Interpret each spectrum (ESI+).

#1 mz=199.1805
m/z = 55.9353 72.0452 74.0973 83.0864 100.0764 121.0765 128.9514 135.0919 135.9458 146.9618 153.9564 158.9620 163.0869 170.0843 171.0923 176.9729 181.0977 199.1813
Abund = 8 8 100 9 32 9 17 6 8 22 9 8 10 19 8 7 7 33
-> C11H23N2O+; most likely C11H22N2O as [M+H]+. No structure assigned. Likely class: Organic carbonic acids and derivatives. This scan alone may not settle the call. Retention 4 s.
Structure candidates for C11H22N2O [M+H]+, most likely first: 3-cyclohexyl-1,1-diethylurea, CCN(CC)C(=O)NC1CCCCC1, p=0.15; 3-(cyclopentylmethyl)-1,1-diethylurea, CCN(CC)C(=O)NCC1CCCC1, p=0.05; other, p=0.80
Peak assignments: 199.1813 C11H23N2O+ (precursor); 100.0764 C5H10NO+ (C6H13N lost); 83.0864 C6H11+ (C5H12N2O lost); 74.0973 C4H12N+ (C7H11NO lost); 72.0452 C3H6NO+ (C8H17N lost)

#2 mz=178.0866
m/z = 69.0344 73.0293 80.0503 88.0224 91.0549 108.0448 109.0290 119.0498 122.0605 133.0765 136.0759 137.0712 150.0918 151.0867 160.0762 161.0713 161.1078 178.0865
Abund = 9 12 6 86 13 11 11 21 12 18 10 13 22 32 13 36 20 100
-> The ion is C10H12NO2+. Retention 6 s.

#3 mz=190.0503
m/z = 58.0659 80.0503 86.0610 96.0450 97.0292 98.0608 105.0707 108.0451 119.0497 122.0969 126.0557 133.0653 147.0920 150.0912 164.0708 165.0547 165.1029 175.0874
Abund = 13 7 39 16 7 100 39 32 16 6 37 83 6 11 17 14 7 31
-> C10H8NO3+; most likely C10H7NO3 as [M+H]+. No structure assigned. Retention 26 s.

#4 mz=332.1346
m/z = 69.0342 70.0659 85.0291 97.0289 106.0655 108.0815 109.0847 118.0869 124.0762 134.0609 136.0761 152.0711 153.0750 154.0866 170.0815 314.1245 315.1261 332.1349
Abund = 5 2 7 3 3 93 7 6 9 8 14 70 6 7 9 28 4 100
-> [M+H]+ of C14H21NO8; a weak lead is Pyridoxine + O-Hex, Cc1ncc(COC2OC(CO)C(O)C(O)C2O)c(CO)c1O or something close to it. Likely class: Pyridines and derivatives. Retention 41 s.
Structure candidates for C14H21NO8 [M+H]+, most likely first: Pyridoxine + O-Hex, Cc1ncc(COC2OC(CO)C(O)C(O)C2O)c(CO)c1O, p=0.24; Cc1ncc(COCC2OC(O)C(O)C(O)C2O)c(CO)c1O, p=0.06; Cc1ncc(COC2(CO)OC(CO)C(O)C2O)c(CO)c1O, p=0.04; other, p=0.66
Peak assignments: 332.1349 C14H22NO8+ (precursor); 314.1245 C14H20NO7+ (H2O lost); 170.0815 C8H12NO3+ (C6H10O5 lost); 154.0866 C8H12NO2+ (C6H10O6 lost); 152.0711 C8H10NO2+ (C6H12O6 lost); 136.0761 C8H10NO+ (C6H12O7 lost); 134.0609 C8H8NO+ (C6H14O7 lost); 124.0762 C7H10NO+; 118.0869 C5H12NO2+; 108.0815 C7H10N+; 85.0291 C4H5O2+; 69.0342 C4H5O+

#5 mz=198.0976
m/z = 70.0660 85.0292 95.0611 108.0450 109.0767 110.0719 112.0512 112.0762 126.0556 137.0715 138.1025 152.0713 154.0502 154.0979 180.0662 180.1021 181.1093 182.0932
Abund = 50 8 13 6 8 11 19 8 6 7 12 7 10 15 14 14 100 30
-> Tentative composition C6H16NO6+. This scan alone may not settle the call. Much of the strong signal is not assigned to this ion. Retention 41 s.

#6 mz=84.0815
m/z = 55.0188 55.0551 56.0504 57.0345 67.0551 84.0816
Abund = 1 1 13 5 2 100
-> Neutral losses: NH3 to 67.0551, C2H4 to 56.0504. Fragments with one fitting formula: 67.0551 C5H7+. Retention 43 s.

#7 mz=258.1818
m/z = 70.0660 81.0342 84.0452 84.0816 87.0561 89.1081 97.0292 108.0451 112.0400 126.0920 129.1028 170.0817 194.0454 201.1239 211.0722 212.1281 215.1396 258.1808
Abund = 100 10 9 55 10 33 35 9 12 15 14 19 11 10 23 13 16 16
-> Tentative composition C12H24N3O3+. Retention 43 s.
Peak assignments: 258.1808 C12H24N3O3+ (precursor); 215.1396 C10H19N2O3+ (C2H5N lost); 201.1239 C9H17N2O3+ (C3H7N lost); 170.0817 C8H12NO3+ (C4H12N2 lost); 129.1028 C6H13N2O+ (C6H11NO2 lost); 126.0920 C7H12NO+ (C5H12N2O2 lost); 112.0400 C5H6NO2+ (C7H18N2O lost); 108.0451 C6H6NO+ (C6H18N2O2 lost); 97.0292 C5H5O2+ (C7H19N3O lost); 89.1081 C4H13N2+ (C8H11NO3 lost); 87.0561 C3H7N2O+ (C9H17NO2 lost); 84.0816 C5H10N+ (C7H14N2O3 lost); 84.0452 C4H6NO+ (C8H18N2O2 lost); 81.0342 C5H5O+ (C7H19N3O2 lost); 70.0660 C4H8N+ (C8H16N2O3 lost)

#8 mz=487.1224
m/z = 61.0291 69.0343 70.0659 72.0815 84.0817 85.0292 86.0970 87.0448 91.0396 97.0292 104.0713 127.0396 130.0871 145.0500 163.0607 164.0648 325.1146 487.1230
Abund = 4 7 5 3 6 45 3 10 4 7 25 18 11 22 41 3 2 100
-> Fragments with one fitting formula: 130.0871 C6H12NO2+, 127.0396 C6H7O3+, 104.0713 C4H10NO2+, 97.0292 C5H5O2+, 91.0396 C3H7O3+, 87.0448 C4H7O2+, 86.0970 C5H12N+, 85.0292 C4H5O2+, 84.0817 C5H10N+, 72.0815 C4H10N+, 70.0659 C4H8N+, 69.0343 C4H5O+, 61.0291 C2H5O2+. Retention 44 s.

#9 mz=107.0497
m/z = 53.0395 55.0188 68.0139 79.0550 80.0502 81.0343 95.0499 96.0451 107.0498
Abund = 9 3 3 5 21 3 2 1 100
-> The ion is C7H7O+. Retention 45 s.

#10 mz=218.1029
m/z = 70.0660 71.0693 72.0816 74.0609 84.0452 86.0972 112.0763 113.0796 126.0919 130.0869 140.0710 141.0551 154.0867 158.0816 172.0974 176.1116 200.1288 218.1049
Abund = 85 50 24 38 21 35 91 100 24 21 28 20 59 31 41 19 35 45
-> C9H16NO5+; most likely C9H15NO5 as [M+H]+. No structure assigned. Retention 45 s.
Peak assignments: 218.1049 C9H16NO5+ (precursor); 172.0974 C8H14NO3+ (CH2O2 lost); 158.0816 C7H12NO3+ (C2H4O2 lost); 154.0867 C8H12NO2+ (CH2O2 + H2O lost); 141.0551 C7H9O3+ (C2H7NO2 lost); 140.0710 C7H10NO2+ (C2H6O3 lost); 130.0869 C6H12NO2+ (C3H4O3 lost); 126.0919 C7H12NO+ (C2H4O4 lost); 112.0763 C6H10NO+ (C3H6O4 lost); 86.0972 C5H12N+ (C4H4O5 lost); 84.0452 C4H6NO+ (C5H10O4 lost); 74.0609 C3H8NO+ (C6H8O4 lost); 72.0816 C4H10N+ (C5H6O5 lost); 70.0660 C4H8N+ (C5H8O5 lost)

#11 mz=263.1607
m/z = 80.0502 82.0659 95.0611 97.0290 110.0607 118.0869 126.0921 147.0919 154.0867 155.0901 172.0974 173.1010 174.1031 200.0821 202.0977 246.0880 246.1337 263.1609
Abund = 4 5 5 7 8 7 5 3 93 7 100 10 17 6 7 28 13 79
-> C11H23N2O5+; most likely C11H22N2O5 as [M+H]+. No structure assigned. Retention 52 s.
Peak assignments: 263.1609 C11H23N2O5+ (precursor); 172.0974 C8H14NO3+ (C3H9NO2 lost); 154.0867 C8H12NO2+ (C3H11NO3 lost); 126.0921 C7H12NO+ (C4H11NO4 lost); 118.0869 C5H12NO2+ (C6H11NO3 lost); 110.0607 C6H8NO+ (C5H15NO4 lost); 97.0290 C5H5O2+ (C6H18N2O3 lost); 95.0611 C5H7N2+ (C6H16O5 lost); 82.0659 C5H8N+ (C6H15NO5 lost)

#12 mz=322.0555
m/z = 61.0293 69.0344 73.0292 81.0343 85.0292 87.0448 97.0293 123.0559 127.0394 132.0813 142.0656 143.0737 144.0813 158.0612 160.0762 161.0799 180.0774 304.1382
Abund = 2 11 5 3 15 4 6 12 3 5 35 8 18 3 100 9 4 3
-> Candidate ion formulas, none certain: C14H12NO8+ (score 0.23, explains 80%). Fragments with one fitting formula: 160.0762 C10H10NO+, 142.0656 C10H8N+, 132.0813 C9H10N+, 97.0293 C5H5O2+, 85.0292 C4H5O2+, 69.0344 C4H5O+. Retention 54 s.

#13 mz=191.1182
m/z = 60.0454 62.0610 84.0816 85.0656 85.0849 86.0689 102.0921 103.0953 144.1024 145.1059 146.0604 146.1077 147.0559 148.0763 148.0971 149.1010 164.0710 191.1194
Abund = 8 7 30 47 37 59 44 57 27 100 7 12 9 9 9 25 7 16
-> Tentative composition C11H15N2O+. Much of the strong signal is not assigned to this ion. Retention 58 s.

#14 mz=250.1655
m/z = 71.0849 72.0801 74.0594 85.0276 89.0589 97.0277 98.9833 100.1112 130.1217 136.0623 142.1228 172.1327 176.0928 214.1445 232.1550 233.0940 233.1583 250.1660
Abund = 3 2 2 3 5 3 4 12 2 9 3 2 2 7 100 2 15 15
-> Tentative composition C11H24NO5+. This ion alone may not settle the call. Retention 59 s.
Peak assignments: 250.1660 C11H24NO5+ (precursor); 232.1550 C11H22NO4+ (H2O lost); 214.1445 C11H20NO3+ (2 H2O lost)

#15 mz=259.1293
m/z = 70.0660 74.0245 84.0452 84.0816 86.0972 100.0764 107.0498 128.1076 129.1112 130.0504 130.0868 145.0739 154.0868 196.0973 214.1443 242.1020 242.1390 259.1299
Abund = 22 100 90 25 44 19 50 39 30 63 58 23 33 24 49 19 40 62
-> C11H19N2O5+; most likely C11H18N2O5 as [M+H]+. No structure assigned. Likely class: Carboxylic acids and derivatives. Retention 65 s.
Peak assignments: 259.1299 C11H19N2O5+ (precursor); 196.0973 C10H14NO3+ (CH5NO2 lost); 154.0868 C8H12NO2+ (C3H7NO3 lost); 130.0868 C6H12NO2+ (C5H7NO3 lost); 130.0504 C5H8NO3+ (C6H11NO2 lost); 128.1076 C7H14NO+ (C4H5NO4 lost); 107.0498 C7H7O+ (C4H12N2O4 lost); 100.0764 C5H10NO+ (C6H9NO4 lost); 86.0972 C5H12N+ (C6H7NO5 lost); 84.0816 C5H10N+ (C6H9NO5 lost); 84.0452 C4H6NO+ (C7H13NO4 lost); 74.0245 C2H4NO2+ (C9H15NO3 lost); 70.0660 C4H8N+ (C7H11NO5 lost)

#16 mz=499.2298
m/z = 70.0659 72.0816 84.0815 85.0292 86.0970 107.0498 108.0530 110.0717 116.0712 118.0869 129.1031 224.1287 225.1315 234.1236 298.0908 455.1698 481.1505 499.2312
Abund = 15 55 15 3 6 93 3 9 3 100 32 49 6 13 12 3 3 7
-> Candidate ion formulas, none certain: C23H35N2O10+ (score 0.52, explains 86%). If C23H35N2O10+: peaks explained: 224.1287 C12H18NO3+, 129.1031 C6H13N2O+, 118.0869 C5H12NO2+, 107.0498 C7H7O+, 86.0970 C5H12N+, 84.0815 C5H10N+, 72.0816 C4H10N+, 70.0659 C4H8N+. Retention 67 s.

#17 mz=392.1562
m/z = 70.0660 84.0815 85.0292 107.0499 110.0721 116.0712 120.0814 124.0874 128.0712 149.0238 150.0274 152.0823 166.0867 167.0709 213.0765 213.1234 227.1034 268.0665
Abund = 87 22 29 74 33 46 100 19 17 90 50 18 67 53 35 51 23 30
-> Fragments with one fitting formula: 152.0823 C7H10N3O+, 128.0712 C6H10NO2+, 124.0874 C6H10N3+, 120.0814 C8H10N+, 116.0712 C5H10NO2+, 110.0721 C5H8N3+, 107.0499 C7H7O+, 85.0292 C4H5O2+, 84.0815 C5H10N+, 70.0660 C4H8N+. Possible markers: 120.0814 (phenylalanine immonium), 110.0721 (histidine immonium), 84.0815 (lysine or pipecolate immonium). Retention 70 s.

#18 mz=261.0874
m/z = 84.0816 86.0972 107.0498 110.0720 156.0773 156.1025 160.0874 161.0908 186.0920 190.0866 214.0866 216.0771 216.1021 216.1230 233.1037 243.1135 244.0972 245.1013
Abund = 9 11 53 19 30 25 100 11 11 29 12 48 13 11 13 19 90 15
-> Tentative composition C13H13N2O4+. This spectrum alone may not be enough to confirm it. Retention 73 s.

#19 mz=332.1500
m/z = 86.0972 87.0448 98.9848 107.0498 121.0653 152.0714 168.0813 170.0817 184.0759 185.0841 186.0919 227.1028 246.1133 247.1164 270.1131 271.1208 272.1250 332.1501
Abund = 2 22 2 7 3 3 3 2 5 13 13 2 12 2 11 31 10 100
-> Candidate ion formulas, none certain: C18H22NO5+ (score 0.76, explains 66%). If right, neutral C18H21NO5, [M+H]+. If C18H22NO5+: main product ions: 270.1131 C16H16NO3+, 246.1133 C14H16NO3+, 186.0919 C12H12NO+, 184.0759 C12H10NO+, 170.0817 C8H12NO3+, 168.0813 C12H10N+, 152.0714 C8H10NO2+, 121.0653 C8H9O+, 107.0498 C7H7O+, 87.0448 C4H7O2+, 86.0972 C5H12N+. Neutral losses: C6H10O4 to 186.0919. Retention 74 s.

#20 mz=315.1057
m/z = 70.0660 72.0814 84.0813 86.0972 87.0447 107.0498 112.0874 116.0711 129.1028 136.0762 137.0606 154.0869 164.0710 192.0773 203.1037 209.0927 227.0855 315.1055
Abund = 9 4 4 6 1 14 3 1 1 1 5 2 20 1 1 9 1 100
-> Fragments with one fitting formula: 154.0869 C8H12NO2+, 137.0606 C8H9O2+, 136.0762 C8H10NO+, 129.1028 C6H13N2O+, 116.0711 C5H10NO2+, 112.0874 C5H10N3+, 107.0498 C7H7O+, 87.0447 C4H7O2+, 86.0972 C5H12N+, 84.0813 C5H10N+, 72.0814 C4H10N+, 70.0660 C4H8N+. Possible markers: 86.0972 (leucine or isoleucine immonium), 84.0813 (lysine or pipecolate immonium), 70.0660 (proline immonium). Retention 77 s.

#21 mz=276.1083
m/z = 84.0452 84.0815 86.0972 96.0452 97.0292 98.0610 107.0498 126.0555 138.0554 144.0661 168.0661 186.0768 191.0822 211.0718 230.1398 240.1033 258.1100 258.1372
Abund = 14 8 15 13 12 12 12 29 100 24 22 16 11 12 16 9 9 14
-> [M+H-H2O]+ of C11H19NO8; a weak lead is N-Acetylmuramic Acid, CC(=O)NC1C(O)OC(CO)C(O)C1OC(C)C(=O)O or something close to it. Likely class: Organooxygen compounds. Retention 79 s.
Structure candidates, most likely first: N-Acetylmuramic Acid, CC(=O)NC1C(O)OC(CO)C(O)C1OC(C)C(=O)O as [M+H-H2O]+, p=0.34; CC(O)=NC1C2OCC(O2)C(O)C1OC(C)C(=O)O as [M+H]+, p=0.17; other, p=0.49
Peak assignments: 186.0768 C8H12NO4+ (C3H6O3 lost); 168.0661 C8H10NO3+ (C3H8O4 lost); 144.0661 C6H10NO3+ (C5H8O4 lost); 138.0554 C7H8NO2+ (C4H10O5 lost); 126.0555 C6H8NO2+ (C5H10O5 lost); 107.0498 C7H7O+ (C4H11NO6 lost); 98.0610 C5H8NO+ (C6H10O6 lost); 97.0292 C5H5O2+ (C6H13NO5 lost); 96.0452 C5H6NO+ (C6H12O6 lost); 86.0972 C5H12N+ (C6H6O7 lost); 84.0815 C5H10N+ (C6H8O7 lost); 84.0452 C4H6NO+ (C7H12O6 lost)

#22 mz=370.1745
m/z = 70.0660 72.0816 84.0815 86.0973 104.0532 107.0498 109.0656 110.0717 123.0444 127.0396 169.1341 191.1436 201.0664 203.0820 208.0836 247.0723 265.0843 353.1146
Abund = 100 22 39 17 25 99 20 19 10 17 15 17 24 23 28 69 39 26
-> Fragments with one fitting formula: 169.1341 C9H17N2O+, 127.0396 C6H7O3+, 123.0444 C7H7O2+, 110.0717 C5H8N3+, 109.0656 C7H9O+, 107.0498 C7H7O+, 86.0973 C5H12N+, 84.0815 C5H10N+, 72.0816 C4H10N+, 70.0660 C4H8N+. Possible markers: 110.0717 (histidine immonium), 86.0973 (leucine or isoleucine immonium), 84.0815 (lysine or pipecolate immonium). Retention 80 s.

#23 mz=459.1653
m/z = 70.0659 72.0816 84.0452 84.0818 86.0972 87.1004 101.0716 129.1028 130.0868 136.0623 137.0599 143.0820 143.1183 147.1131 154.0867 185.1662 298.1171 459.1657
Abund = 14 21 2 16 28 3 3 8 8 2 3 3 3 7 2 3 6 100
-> Fragments with one fitting formula: 154.0867 C8H12NO2+, 147.1131 C6H15N2O2+, 143.1183 C7H15N2O+, 143.0820 C6H11N2O2+, 136.0623 C5H6N5+, 130.0868 C6H12NO2+, 129.1028 C6H13N2O+, 101.0716 C4H9N2O+, 86.0972 C5H12N+, 84.0818 C5H10N+, 84.0452 C4H6NO+, 72.0816 C4H10N+, 70.0659 C4H8N+. Possible markers: 86.0972 (leucine or isoleucine immonium), 84.0818 (lysine or pipecolate immonium), 70.0659 (proline immonium). Retention 81 s.

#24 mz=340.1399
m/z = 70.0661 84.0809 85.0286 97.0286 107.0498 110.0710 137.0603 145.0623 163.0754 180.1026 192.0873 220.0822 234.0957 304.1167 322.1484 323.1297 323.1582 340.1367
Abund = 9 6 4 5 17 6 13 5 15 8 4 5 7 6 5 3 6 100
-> Neutral losses: C8H13NO5 to 137.0603. Fragments with one fitting formula: 107.0498 C7H7O+, 97.0286 C5H5O2+, 85.0286 C4H5O2+, 84.0809 C5H10N+. Possible markers: 84.0809 (lysine or pipecolate immonium). Retention 81 s.

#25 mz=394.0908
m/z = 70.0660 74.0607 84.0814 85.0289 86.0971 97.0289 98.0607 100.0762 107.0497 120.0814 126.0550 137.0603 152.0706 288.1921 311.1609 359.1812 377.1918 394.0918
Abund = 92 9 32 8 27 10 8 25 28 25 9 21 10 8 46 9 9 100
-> Fragments with one fitting formula: 120.0814 C8H10N+, 107.0497 C7H7O+, 100.0762 C5H10NO+, 98.0607 C5H8NO+, 97.0289 C5H5O2+, 86.0971 C5H12N+, 85.0289 C4H5O2+, 84.0814 C5H10N+, 74.0607 C3H8NO+, 70.0660 C4H8N+. Possible markers: 120.0814 (phenylalanine immonium), 86.0971 (leucine or isoleucine immonium), 84.0814 (lysine or pipecolate immonium). Retention 81 s.

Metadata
Sample origin: Cyrtopodium glutiniferum
Instrument: Q Exactive Plus
Preparation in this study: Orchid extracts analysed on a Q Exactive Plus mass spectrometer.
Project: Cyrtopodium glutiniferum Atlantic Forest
